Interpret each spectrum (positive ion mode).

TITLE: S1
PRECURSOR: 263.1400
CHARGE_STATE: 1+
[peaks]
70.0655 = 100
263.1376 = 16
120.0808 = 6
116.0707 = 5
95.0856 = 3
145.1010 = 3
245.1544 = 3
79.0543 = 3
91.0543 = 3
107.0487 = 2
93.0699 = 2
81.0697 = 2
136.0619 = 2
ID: [M+H]+ of C14H18N2O3; probably Prolylyphenylalanine, O=C(O)C(Cc1ccccc1)NC(=O)C1CCCN1 or a near isomer. Class: Carboxylic acids and derivatives. Elutes at 180 s.
Peak formulas, by exact mass: 70.0655 C4H8N+ | 116.0707 C5H10NO2+ | 120.0808 C8H10N+ | 263.1376 precursor
Possible structures for C14H18N2O3 [M+H]+ (probability): Prolylyphenylalanine, O=C(O)C(Cc1ccccc1)NC(=O)C1CCCN1 73% | none of these 27%

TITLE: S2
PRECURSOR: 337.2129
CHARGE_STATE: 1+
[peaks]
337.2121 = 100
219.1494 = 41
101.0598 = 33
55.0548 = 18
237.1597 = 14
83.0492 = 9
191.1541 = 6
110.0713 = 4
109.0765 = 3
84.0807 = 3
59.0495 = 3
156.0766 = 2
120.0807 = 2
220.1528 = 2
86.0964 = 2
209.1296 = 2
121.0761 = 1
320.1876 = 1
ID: Tentative composition C18H29N2O4+. A better scan would help confirm this. Elutes at 181 s.
Peak formulas, by exact mass: 55.0548 C4H7+ | 59.0495 C3H7O+ | 83.0492 C5H7O+ | 84.0807 C5H10N+ | 86.0964 C5H12N+ | 101.0598 C5H9O2+ | 109.0765 C6H9N2+ | 120.0807 C8H10N+ | 191.1541 C12H19N2+ | 219.1494 C13H19N2O+ | 237.1597 C13H21N2O2+ | 337.2121 precursor

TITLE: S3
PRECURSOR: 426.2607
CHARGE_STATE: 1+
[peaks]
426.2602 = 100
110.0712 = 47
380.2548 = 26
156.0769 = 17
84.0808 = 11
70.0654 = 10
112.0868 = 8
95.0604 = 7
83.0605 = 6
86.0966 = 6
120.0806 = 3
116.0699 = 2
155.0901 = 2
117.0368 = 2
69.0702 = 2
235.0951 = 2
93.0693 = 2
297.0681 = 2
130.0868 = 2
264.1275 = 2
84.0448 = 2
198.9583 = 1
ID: Neutral losses: CH2O2 to 380.2548. Candidate ion formulas, none certain: C21H36N3O6+ (86% of fragment height). If right, neutral C21H35N3O6, [M+H]+. Assuming C21H36N3O6+: assigned ions: 380.2548 C20H34N3O4+, 156.0769 C6H10N3O2+, 120.0806 C8H10N+, 116.0699 C5H10NO2+, 112.0868 C5H10N3+, 110.0712 C5H8N3+, 95.0604 C5H7N2+, 86.0966 C5H12N+, 84.0808 C5H10N+, 83.0605 C4H7N2+, 70.0654 C4H8N+. Elutes at 182 s.

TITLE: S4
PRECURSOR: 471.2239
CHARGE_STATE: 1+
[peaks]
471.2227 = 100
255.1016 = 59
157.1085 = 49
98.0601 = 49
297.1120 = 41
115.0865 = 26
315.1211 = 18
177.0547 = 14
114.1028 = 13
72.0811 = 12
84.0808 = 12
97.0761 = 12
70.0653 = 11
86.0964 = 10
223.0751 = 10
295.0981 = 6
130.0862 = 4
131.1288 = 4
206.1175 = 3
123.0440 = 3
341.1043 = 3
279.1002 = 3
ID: By mass alone: 157.1085 C6H13N4O+, 131.1288 C5H15N4+, 130.0862 C6H12NO2+, 123.0440 C7H7O2+, 115.0865 C5H11N2O+, 114.1028 C5H12N3+, 98.0601 C5H8NO+, 97.0761 C5H9N2+, 86.0964 C5H12N+, 84.0808 C5H10N+, 72.0811 C4H10N+, 70.0653 C4H8N+. Candidate ion formulas, none certain: C24H31N4O6+ (100% of fragment height). Elutes at 181 s.

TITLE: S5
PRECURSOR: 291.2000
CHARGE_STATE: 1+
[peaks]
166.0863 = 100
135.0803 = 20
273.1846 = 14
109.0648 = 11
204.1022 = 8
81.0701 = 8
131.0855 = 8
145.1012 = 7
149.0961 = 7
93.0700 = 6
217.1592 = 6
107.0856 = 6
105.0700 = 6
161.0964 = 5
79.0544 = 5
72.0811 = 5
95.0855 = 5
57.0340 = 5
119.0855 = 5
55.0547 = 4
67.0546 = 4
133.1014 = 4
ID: By mass alone: 81.0701 C6H9+, 79.0544 C6H7+. Elutes at 181 s.

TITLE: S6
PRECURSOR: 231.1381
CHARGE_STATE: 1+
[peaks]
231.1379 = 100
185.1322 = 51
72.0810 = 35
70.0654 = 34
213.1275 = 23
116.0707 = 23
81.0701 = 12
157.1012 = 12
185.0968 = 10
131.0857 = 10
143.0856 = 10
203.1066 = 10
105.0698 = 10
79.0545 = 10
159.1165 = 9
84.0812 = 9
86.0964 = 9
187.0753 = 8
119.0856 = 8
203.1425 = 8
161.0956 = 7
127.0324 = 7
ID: Neutral losses: H2O to 213.1275, C2H4 to 203.1066, CH2O2 to 185.1322, C2H6O to 185.0968. By mass alone: 159.1165 C12H15+, 157.1012 C12H13+, 143.0856 C11H11+, 131.0857 C10H11+, 119.0856 C9H11+, 105.0698 C8H9+, 86.0964 C5H12N+, 84.0812 C5H10N+, 81.0701 C6H9+, 79.0545 C6H7+, 72.0810 C4H10N+, 70.0654 C4H8N+. Elutes at 180 s.

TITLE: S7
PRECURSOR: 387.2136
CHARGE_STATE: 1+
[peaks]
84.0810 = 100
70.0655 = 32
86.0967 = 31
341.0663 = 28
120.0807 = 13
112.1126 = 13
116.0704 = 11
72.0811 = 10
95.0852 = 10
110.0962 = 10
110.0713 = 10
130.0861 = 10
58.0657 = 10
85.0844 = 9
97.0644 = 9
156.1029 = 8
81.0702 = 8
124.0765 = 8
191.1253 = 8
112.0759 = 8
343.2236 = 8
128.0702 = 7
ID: By mass alone: 130.0861 C6H12NO2+, 120.0807 C8H10N+, 116.0704 C5H10NO2+, 112.1126 C7H14N+, 112.0759 C6H10NO+, 110.0962 C7H12N+, 110.0713 C5H8N3+, 95.0852 C7H11+, 86.0967 C5H12N+, 84.0810 C5H10N+, 81.0702 C6H9+, 72.0811 C4H10N+, 70.0655 C4H8N+, 58.0657 C3H8N+. Candidate ion formulas, none certain: C19H27N6O3+ (81% of fragment height). Elutes at 179 s.

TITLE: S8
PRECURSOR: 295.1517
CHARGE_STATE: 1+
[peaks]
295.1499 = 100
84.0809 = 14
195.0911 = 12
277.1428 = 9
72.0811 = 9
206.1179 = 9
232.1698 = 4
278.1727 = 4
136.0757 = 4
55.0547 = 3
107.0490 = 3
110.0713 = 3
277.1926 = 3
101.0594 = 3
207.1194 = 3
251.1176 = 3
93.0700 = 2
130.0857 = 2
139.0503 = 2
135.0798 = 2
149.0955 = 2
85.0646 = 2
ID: By mass alone: 136.0757 C8H10NO+, 110.0713 C5H8N3+, 93.0700 C7H9+, 85.0646 C5H9O+, 84.0809 C5H10N+, 72.0811 C4H10N+, 55.0547 C4H7+. Elutes at 180 s.

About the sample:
Source: Mus musculus
Instrument: Q Exactive
Method: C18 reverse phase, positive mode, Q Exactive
Extract: methanol-water (1:1)
Strain: C57BL/6N
Sleep: ad libitum
Material: stool
Time: post stress
Latitude and longitude as deposited: 42.06 N, 87.67 W
Treatment: BBS (control)
Study: ONR Primary - Stool
Keywords: sleep, GNPS, ONR, Stool, Metabolomics
